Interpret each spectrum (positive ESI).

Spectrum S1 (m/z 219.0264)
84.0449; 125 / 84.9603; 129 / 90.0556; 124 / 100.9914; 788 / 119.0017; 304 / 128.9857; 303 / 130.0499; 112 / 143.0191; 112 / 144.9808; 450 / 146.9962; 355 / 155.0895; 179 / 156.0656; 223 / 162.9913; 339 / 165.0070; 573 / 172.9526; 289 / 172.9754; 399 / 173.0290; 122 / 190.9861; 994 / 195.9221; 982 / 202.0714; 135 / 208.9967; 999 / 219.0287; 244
By mass alone: 130.0499 C5H8NO3+, 90.0556 C3H8NO2+, 84.0449 C4H6NO+. No formula scored well. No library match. Retention 0.7 min.

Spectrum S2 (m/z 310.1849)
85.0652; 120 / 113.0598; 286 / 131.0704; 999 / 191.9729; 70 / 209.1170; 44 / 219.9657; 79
[M+Na]+ of C12H25N5O3; a weak lead is isoleucylarginine, CCC(C)C(N)C(=O)NC(CCCN=C(N)N)C(=O)O or something close to it. Class: Carboxylic acids and derivatives. Another ion of the same compound would help confirm this. (p = 0.67). Retention 1.1 min.
Annotated peaks: 85.0652 C5H9O+ | 113.0598 C6H9O2+ | 131.0704 C6H11O3+

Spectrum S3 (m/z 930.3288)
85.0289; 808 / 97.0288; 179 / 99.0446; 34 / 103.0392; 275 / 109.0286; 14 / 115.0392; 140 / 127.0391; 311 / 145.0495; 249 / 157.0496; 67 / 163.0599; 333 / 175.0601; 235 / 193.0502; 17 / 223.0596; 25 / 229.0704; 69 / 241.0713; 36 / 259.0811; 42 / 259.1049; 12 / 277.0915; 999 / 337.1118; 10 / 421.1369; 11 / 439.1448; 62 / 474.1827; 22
By mass alone: 127.0391 C6H7O3+, 115.0392 C5H7O3+, 103.0392 C4H7O3+, 97.0288 C5H5O2+, 85.0289 C4H5O2+. No formula scored well. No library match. Retention 1.0 min.

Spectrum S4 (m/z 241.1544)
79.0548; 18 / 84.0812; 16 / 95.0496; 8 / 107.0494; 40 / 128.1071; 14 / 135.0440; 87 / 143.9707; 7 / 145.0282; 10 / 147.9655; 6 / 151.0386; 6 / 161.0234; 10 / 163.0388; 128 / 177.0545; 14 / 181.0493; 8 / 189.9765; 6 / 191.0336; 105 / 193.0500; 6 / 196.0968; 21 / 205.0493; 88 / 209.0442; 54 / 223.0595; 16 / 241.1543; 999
Tentative composition C12H21N2O3+. Retention 0.9 min.

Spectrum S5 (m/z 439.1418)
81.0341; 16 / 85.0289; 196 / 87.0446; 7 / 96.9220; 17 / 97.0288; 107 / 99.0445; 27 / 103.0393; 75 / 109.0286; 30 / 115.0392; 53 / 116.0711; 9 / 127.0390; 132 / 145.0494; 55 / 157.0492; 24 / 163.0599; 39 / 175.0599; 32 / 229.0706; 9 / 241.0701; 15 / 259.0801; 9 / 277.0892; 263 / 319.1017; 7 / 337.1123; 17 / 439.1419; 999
Losses from the precursor: C6H10O5 to 277.0892. By mass alone: 127.0390 C6H7O3+, 115.0392 C5H7O3+, 109.0286 C6H5O2+, 103.0393 C4H7O3+, 99.0445 C5H7O2+, 97.0288 C5H5O2+, 85.0289 C4H5O2+, 81.0341 C5H5O+. No formula scored well. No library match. Retention 0.7 min.

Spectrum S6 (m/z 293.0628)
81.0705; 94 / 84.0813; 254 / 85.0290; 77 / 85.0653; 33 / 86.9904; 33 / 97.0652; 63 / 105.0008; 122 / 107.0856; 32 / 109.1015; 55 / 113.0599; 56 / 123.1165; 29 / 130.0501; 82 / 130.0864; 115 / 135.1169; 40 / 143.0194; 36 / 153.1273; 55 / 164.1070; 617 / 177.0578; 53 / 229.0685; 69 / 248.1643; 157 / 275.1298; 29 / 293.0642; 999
By mass alone: 130.0864 C6H12NO2+, 130.0501 C5H8NO3+, 113.0599 C6H9O2+, 109.1015 C8H13+, 107.0856 C8H11+, 97.0652 C6H9O+, 85.0653 C5H9O+, 85.0290 C4H5O2+, 84.0813 C5H10N+, 81.0705 C6H9+. Commonly read as 84.0813 (lysine or pipecolate immonium), though other structures fit. No formula scored well. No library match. Retention 0.6 min.

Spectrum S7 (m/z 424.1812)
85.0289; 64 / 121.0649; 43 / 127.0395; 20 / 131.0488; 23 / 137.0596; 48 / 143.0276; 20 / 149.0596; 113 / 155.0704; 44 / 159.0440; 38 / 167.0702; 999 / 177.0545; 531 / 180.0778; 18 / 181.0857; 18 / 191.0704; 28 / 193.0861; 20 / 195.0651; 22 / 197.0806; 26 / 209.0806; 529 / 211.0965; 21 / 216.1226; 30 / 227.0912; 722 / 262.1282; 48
[M+NH4]+ of C17H26O11; a weak lead is COc1cc(C(O)C(CO)OC2OC(CO)C(O)C(O)C2O)cc(OC)c1O or something close to it. (p = 0.51). Retention 0.7 min.
Annotated peaks: 85.0289 C4H5O2+ | 121.0649 C8H9O+ | 137.0596 C8H9O2+ | 149.0596 C9H9O2+ | 155.0704 C8H11O3+ | 167.0702 C9H11O3+ | 177.0545 C10H9O3+ | 209.0806 C11H13O4+ | 227.0912 C11H15O5+ | 262.1282 C11H20NO6+
Ranked candidates for C17H26O11 [M+NH4]+: COc1cc(C(O)C(O)CO)cc(OC)c1OC1OC(CO)C(O)C(O)C1O: 15% | COc1cc(C(O)C(CO)OC2OC(CO)C(O)C(O)C2O)cc(OC)c1O: 13% | COc1cc(C(OC2OC(CO)C(O)C(O)C2O)C(O)CO)cc(OC)c1O: 12% | COc1cc(C(O)C(O)COC2OC(CO)C(O)C(O)C2O)cc(OC)c1O: 3% | something else: 57%

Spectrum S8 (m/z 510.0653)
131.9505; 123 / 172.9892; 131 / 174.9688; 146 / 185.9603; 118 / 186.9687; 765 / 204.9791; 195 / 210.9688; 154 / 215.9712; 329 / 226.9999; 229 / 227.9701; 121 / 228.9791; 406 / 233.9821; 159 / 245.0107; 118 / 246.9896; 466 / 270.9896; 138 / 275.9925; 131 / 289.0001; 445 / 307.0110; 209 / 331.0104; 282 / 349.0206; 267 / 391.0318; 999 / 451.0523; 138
Losses from the precursor: C12H20O10 to 185.9603. No formula scored well. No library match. Retention 1.0 min.

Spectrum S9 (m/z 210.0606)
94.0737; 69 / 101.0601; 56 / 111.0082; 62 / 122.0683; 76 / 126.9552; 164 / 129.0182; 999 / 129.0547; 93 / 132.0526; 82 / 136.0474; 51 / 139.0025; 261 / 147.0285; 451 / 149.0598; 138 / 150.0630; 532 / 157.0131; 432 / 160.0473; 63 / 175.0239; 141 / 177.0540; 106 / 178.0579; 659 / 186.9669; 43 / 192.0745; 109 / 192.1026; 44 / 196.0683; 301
[M+NH4]+ of C6H8O7; best candidate, uncertain: Citric acid, O=C(O)CC(O)(CC(=O)O)C(=O)O. (p = 0.64). Retention 1.3 min.
Annotated peaks: 101.0601 C5H9O2+ | 111.0082 C5H3O3+ (loss of CH9NO4) | 129.0182 C5H5O4+ (loss of CH7NO3) | 147.0285 C5H7O5+ (loss of CH5NO2) | 157.0131 C6H5O5+ (loss of 2 H2O + NH3) | 175.0239 C6H7O6+ (loss of H2O + NH3)
Ranked candidates for C6H8O7 [M+NH4]+: Citric acid, O=C(O)CC(O)(CC(=O)O)C(=O)O: 64% | 2-(dioxiran-3-ylmethyl)-2-hydroxybutanedioic acid, O=C(O)CC(O)(CC1OO1)C(=O)O: 11% | 2-[(3R)-3,5,5-trihydroxy-2-oxooxolan-3-yl]acetic acid, O=C(O)CC1(O)CC(O)(O)OC1=O: 5% | 1-hydroxypropane-1,1,3-tricarboxylic acid, O=C(O)CCC(O)(C(=O)O)C(=O)O: 3% | something else: 17%

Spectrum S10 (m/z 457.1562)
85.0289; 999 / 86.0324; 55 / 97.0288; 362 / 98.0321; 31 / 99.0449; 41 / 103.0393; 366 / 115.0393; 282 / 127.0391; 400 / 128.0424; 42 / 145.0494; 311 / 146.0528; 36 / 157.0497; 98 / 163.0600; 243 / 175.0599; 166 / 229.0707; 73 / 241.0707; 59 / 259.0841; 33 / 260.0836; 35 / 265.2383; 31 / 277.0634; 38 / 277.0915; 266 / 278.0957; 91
Tentative composition C17H29O14+. (p = 0.80). Retention 1.0 min.
Annotated peaks: 85.0289 C4H5O2+ | 97.0288 C5H5O2+ | 99.0449 C5H7O2+ | 103.0393 C4H7O3+ | 115.0393 C5H7O3+ | 127.0391 C6H7O3+ | 145.0494 C6H9O4+ | 157.0497 C7H9O4+ | 163.0600 C6H11O5+ | 175.0599 C7H11O5+ | 229.0707 C10H13O6+ | 241.0707 C11H13O6+ | 277.0915 C11H17O8+

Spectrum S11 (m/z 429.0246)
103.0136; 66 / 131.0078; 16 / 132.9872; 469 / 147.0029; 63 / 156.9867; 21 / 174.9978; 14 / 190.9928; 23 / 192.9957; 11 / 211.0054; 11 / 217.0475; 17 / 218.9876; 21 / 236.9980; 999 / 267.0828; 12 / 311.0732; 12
Ranked ion formulas (unconfirmed): C10H18N2NaO11S2+ (93% of fragment height). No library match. Retention 0.9 min.

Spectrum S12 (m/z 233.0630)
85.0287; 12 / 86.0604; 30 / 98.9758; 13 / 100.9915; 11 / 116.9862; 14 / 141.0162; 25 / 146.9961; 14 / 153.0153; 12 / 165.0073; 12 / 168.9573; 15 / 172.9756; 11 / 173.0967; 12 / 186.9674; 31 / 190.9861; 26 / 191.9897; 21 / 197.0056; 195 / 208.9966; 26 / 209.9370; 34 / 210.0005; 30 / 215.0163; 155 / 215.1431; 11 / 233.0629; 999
Tentative composition C7H14NaO7+. Another ion of the same compound would help confirm this. Retention 0.8 min.

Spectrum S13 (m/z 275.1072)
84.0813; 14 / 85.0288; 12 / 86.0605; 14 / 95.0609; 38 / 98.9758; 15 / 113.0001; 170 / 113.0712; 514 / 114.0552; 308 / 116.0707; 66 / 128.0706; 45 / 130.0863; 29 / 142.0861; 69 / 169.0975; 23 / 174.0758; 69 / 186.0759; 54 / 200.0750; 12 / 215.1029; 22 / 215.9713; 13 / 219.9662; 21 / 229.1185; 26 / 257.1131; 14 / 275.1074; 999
By mass alone: 142.0861 C7H12NO2+, 130.0863 C6H12NO2+, 128.0706 C6H10NO2+, 116.0707 C5H10NO2+, 114.0552 C5H8NO2+, 113.0712 C5H9N2O+, 95.0609 C5H7N2+. No formula scored well. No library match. Retention 0.7 min.

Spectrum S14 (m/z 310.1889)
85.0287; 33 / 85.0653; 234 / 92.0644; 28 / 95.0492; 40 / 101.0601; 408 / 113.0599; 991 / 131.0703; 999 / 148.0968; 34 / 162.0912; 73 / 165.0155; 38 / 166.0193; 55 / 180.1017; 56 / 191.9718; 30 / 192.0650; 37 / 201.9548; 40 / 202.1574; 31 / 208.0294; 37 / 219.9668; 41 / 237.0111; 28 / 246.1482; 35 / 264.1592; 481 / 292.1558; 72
By mass alone: 131.0703 C6H11O3+, 101.0601 C5H9O2+, 85.0653 C5H9O+. No formula scored well. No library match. Retention 1.0 min.

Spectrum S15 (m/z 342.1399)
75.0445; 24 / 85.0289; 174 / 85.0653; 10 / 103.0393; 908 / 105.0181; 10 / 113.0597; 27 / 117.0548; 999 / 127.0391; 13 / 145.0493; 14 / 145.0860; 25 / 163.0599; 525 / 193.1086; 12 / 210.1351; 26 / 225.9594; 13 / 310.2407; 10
By mass alone: 117.0548 C5H9O3+, 103.0393 C4H7O3+, 85.0289 C4H5O2+. Ranked ion formulas (unconfirmed): C13H28NO5S2+ (92% of fragment height). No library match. Retention 1.1 min.

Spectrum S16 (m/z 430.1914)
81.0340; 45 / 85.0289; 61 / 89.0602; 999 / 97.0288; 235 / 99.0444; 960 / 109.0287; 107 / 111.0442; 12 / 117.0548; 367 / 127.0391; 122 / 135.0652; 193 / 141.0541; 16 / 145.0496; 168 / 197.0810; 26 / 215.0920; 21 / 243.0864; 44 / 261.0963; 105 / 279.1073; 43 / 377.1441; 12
Ranked ion formulas (unconfirmed): C16H32NO12+ (90% of fragment height). Top candidate: [M+NH4]+ of C16H28O12. Under C16H32NO12+: fragments: 279.1073 C11H19O8+, 145.0496 C6H9O4+, 135.0652 C5H11O4+, 127.0391 C6H7O3+, 117.0548 C5H9O3+, 109.0287 C6H5O2+, 99.0444 C5H7O2+, 97.0288 C5H5O2+, 89.0602 C4H9O2+, 85.0289 C4H5O2+, 81.0340 C5H5O+. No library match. Retention 1.1 min.

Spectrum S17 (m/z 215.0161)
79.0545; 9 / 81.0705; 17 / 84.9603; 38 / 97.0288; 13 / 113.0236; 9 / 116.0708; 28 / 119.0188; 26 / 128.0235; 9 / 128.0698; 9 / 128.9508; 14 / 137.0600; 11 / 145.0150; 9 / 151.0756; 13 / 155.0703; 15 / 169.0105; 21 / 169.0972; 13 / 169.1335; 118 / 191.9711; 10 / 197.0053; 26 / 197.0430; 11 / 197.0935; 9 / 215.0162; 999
Tentative composition C6H8NaO7+. Retention 0.7 min.

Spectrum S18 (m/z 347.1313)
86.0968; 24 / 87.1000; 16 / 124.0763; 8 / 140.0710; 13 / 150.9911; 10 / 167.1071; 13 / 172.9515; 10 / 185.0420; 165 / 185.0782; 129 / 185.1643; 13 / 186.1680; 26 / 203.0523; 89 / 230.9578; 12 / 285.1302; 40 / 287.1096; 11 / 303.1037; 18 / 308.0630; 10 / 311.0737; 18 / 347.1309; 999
Losses from the precursor: C6H10O5 to 185.0782. By mass alone: 167.1071 C10H15O2+, 140.0710 C7H10NO2+, 124.0763 C7H10NO+, 86.0968 C5H12N+. No formula scored well. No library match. Retention 1.3 min.

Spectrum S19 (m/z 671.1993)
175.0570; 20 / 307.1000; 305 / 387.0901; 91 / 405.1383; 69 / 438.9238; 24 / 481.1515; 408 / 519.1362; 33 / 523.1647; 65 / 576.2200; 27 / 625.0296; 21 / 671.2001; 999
Likely formula C24H40O20 ([M+Na]+, ion C24H40NaO20+). Class: Organooxygen compounds. (p = 0.97). Retention 0.9 min.
Annotated peaks: 307.1000 C10H20NaO9+ | 387.0901 C14H20NaO11+ | 405.1383 C15H26NaO11+ | 519.1362 C21H27O15+ | 523.1647 C19H32NaO15+ | 671.2001 C24H40NaO20+ precursor

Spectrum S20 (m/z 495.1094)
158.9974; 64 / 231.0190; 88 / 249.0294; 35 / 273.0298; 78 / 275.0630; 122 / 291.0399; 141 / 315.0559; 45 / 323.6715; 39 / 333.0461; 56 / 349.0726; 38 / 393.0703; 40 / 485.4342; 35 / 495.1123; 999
Tentative composition C17H28KO14+. Another ion of the same compound would help confirm this. Retention 0.7 min.

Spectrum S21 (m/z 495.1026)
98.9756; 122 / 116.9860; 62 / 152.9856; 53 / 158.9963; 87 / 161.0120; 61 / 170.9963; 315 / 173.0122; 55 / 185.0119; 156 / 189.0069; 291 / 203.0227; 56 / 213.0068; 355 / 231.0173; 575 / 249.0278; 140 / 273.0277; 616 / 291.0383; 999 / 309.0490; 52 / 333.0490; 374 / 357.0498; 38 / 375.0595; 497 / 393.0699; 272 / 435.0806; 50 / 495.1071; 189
Likely metal adduct ion. (p = 0.55). Retention 1.0 min.

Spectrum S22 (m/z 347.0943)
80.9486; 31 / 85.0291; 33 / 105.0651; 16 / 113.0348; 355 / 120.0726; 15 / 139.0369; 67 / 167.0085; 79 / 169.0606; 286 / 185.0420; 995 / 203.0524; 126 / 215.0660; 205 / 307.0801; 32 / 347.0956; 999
Tentative composition C12H20NaO10+. (p = 0.73). Retention 1.1 min.
Annotated peaks: 139.0369 C5H8NaO3+ | 185.0420 C6H10NaO5+ | 203.0524 C6H12NaO6+ | 347.0956 C12H20NaO10+ precursor

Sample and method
Organism or sample type: Stachytarpheta cayennensis
Acquired on: Q Exactive
Latitude and longitude as deposited: 21.63 N, 158.04 W
Extract: methanol-water (4:1)
Method: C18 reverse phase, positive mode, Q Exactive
Material: plant
Study: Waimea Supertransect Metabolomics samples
